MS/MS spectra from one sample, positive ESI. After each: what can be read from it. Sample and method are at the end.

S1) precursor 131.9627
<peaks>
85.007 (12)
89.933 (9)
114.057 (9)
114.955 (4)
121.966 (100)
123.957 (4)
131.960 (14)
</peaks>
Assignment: Likely inorganic or metal-containing ion. A better scan would help confirm this. Eluted at 8.1 min.

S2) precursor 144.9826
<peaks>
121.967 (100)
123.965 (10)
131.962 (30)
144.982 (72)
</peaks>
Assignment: Likely inorganic or metal-containing ion. Eluted at 8.2 min.

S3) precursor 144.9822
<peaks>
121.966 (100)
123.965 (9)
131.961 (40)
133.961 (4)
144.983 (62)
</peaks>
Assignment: Likely inorganic or metal-containing ion. Eluted at 11.5 min.

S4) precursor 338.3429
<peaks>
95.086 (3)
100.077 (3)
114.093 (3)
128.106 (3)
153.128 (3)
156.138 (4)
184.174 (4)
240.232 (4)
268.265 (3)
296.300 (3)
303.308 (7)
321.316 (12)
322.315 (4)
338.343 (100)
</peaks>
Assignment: A weak lead: FA 22:1 amide, C22H43NO, [M+H]+. Eluted at 11.4 min.

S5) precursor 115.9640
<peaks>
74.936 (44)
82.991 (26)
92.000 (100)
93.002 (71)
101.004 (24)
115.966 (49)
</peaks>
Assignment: Likely inorganic or metal-containing ion. A better scan would help confirm this. Eluted at 10.8 min.

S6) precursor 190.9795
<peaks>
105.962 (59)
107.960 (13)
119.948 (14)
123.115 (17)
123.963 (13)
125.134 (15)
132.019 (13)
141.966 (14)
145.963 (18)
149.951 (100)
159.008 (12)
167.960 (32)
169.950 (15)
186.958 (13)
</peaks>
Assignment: Likely inorganic or metal-containing ion. A better scan would help confirm this. Eluted at 8.1 min.

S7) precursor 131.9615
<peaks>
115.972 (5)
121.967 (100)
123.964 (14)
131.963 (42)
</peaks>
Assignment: Likely inorganic or metal-containing ion. A better scan would help confirm this. Eluted at 12.1 min.

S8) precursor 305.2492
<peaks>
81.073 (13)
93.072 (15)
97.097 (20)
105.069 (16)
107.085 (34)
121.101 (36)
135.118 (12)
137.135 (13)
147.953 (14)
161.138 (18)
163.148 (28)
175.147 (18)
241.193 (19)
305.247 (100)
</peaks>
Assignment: The ion is C20H33O2+. A better scan would help confirm this. Eluted at 8.8 min.

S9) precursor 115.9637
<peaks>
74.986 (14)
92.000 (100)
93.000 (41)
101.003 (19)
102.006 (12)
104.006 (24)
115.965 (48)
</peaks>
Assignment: Likely inorganic or metal-containing ion. A better scan would help confirm this. Eluted at 11.4 min.

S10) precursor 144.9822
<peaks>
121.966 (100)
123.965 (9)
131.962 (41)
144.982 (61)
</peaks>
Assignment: Likely inorganic or metal-containing ion. Eluted at 12.7 min.

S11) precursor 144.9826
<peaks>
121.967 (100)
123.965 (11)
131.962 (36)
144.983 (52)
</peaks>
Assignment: Ion formula probably C2H7ClO3P+. A better scan would help confirm this. Much of the strong signal is not assigned to this ion. Eluted at 8.5 min.

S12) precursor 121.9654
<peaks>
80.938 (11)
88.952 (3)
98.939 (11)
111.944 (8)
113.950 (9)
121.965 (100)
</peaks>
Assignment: Likely inorganic or metal-containing ion. A better scan would help confirm this. Eluted at 8.4 min.

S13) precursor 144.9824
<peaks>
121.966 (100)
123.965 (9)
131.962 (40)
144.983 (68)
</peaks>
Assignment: Likely inorganic or metal-containing ion. Eluted at 10.7 min.

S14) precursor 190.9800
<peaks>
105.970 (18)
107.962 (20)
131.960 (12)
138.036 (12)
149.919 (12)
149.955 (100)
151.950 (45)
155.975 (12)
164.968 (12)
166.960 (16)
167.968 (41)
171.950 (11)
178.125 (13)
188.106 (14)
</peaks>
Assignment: Likely inorganic or metal-containing ion. A better scan would help confirm this. Eluted at 7.8 min.

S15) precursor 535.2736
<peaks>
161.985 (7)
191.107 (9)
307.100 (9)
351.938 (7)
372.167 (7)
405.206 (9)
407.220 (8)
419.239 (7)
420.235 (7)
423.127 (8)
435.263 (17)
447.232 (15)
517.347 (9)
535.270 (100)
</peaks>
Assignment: No annotation. Eluted at 10.3 min.

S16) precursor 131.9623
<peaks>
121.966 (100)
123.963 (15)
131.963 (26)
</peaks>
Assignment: Likely inorganic or metal-containing ion. A better scan would help confirm this. Eluted at 12.7 min.

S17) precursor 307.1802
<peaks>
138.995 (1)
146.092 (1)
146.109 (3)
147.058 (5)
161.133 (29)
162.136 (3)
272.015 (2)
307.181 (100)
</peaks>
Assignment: The ion is C20H23N2O+. A better scan would help confirm this. Eluted at 8.3 min.
Peak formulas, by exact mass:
- 161.133 = C12H17+ (C8H6N2O lost)
- 307.181 = C20H23N2O+ precursor

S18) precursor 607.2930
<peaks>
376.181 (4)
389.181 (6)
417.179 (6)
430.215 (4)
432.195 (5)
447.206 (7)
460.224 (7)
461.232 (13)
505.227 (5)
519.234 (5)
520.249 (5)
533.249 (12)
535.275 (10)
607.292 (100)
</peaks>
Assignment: Ion formula probably C36H39N4O5+. A better scan would help confirm this. Eluted at 10.4 min.
Peak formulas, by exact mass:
- 376.181 = C26H22N3+
- 389.181 = C19H25N4O5+
- 417.179 = C25H25N2O4+ (C11H14N2O lost)
- 430.215 = C31H28NO+ (C5H11N3O4 lost)
- 432.195 = C30H26NO2+ (C6H13N3O3 lost)
- 461.232 = C30H29N4O+ (C6H10O4 lost)
- 519.234 = C32H31N4O3+ (C4H8O2 lost)
- 520.249 = C34H34NO4+ (C2H5N3O lost)
- 533.249 = C33H33N4O3+ (C3H6O2 lost)
- 607.292 = C36H39N4O5+ precursor
Ranked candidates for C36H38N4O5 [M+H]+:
- C=CC1=C(C)C2=NC1=CC1=NC(=CC3=NC(=Cc4[nH]c(c(=C(C)O)c4C)=C2)C(C)=C3CCC(=O)OC)C(CCC(=O)OC)=C1C 0.15
- C=CC1=C(C)C2=NC1=Cc1[nH]c(c(=C(C)O)c1C)=CC1=NC(=CC3=NC(=C2)C(C)=C3CCC(=O)OC)C(CCC(=O)OC)=C1C 0.13
- C=Cc1c(C)c2cc3[nH]c(c(C)c3C=C)c(=O)c3nc(cc4[nH]c(cc1[nH]2)c(C)c4CCC(=O)OC)C(CCC(=O)OC)=C3C 0.08
- C=Cc1c(C)c2cc3nc(cc4[nH]c(cc5nc(cc1[nH]2)C1(C)OC51C=C)c(C)c4CCC(=O)OC)C(CCC(=O)OC)=C3C 0.07
- C=CC1=C(C)C2=NC1=CC1=C(O)C(C)(C=C)C(=CC3=NC(=CC4=NC(=C2)C(C)=C4CCC(=O)OC)C(CCC(=O)OC)=C3C)N1 0.04
- none of these 0.53

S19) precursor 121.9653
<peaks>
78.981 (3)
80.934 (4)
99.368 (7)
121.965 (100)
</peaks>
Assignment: Likely inorganic or metal-containing ion. A better scan would help confirm this. Eluted at 8.4 min.

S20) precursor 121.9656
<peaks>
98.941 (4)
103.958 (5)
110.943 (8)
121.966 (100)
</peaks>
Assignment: Likely inorganic or metal-containing ion. Eluted at 10.0 min.

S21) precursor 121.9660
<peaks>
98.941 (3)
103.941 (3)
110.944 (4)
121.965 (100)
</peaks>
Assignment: Likely inorganic or metal-containing ion. A better scan would help confirm this. Eluted at 9.5 min.

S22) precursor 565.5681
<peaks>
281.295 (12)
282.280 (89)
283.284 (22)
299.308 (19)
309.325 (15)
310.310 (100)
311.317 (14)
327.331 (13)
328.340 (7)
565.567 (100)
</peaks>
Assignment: Likely N-[2-(hexadecanoylamino)ethyl]octadecanamide, CCCCCCCCCCCCCCCCCC(=O)NCCNC(=O)CCCCCCCCCCCCCCC or a close isomer (C36H72N2O2, [M+H]+). Eluted at 13.1 min.
Peak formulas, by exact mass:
- 281.295 = C18H37N2+
- 282.280 = C18H36NO+
- 309.325 = C20H41N2+
- 310.310 = C20H40NO+
- 565.567 = C36H73N2O2+ precursor
Ranked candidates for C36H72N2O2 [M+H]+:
- N-[2-(hexadecanoylamino)ethyl]octadecanamide, CCCCCCCCCCCCCCCCCC(=O)NCCNC(=O)CCCCCCCCCCCCCCC 0.72
- none of these 0.28

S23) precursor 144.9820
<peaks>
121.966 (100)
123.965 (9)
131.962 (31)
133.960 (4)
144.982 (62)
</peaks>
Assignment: Likely inorganic or metal-containing ion. Eluted at 9.9 min.

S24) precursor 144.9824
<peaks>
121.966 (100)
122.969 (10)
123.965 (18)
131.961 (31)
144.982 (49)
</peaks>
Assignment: Likely inorganic or metal-containing ion. Eluted at 7.6 min.

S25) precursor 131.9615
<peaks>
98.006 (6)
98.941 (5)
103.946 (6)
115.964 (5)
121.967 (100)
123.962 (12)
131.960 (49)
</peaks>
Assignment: Likely inorganic or metal-containing ion. Eluted at 10.5 min.

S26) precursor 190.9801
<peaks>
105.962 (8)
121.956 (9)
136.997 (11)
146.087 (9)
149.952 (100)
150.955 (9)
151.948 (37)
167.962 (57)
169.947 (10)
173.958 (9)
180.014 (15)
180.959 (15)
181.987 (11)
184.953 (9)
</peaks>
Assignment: Likely inorganic or metal-containing ion. A better scan would help confirm this. Eluted at 8.9 min.

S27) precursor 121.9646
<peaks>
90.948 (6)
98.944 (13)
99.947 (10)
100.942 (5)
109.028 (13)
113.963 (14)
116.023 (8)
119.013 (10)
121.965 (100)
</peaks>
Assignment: Likely inorganic or metal-containing ion. A better scan would help confirm this. Eluted at 7.9 min.

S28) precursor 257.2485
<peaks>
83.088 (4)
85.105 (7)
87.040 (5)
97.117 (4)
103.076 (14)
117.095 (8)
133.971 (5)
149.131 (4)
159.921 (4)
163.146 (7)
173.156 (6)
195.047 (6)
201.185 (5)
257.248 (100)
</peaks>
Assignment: Ion formula probably C16H33O2+. Eluted at 10.1 min.

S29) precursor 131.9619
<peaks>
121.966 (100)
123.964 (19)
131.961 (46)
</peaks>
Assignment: Likely inorganic or metal-containing ion. A better scan would help confirm this. Eluted at 11.6 min.

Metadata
Organism or sample type: Citrus sinensis
Acquired on: maXis 4G
Preparation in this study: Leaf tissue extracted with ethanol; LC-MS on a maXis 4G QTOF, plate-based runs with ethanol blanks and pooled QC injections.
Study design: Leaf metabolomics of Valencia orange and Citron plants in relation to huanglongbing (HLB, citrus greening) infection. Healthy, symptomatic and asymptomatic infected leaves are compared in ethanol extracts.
Strain: Valencia orange
Material: leaf
Extract: ethanol
Title: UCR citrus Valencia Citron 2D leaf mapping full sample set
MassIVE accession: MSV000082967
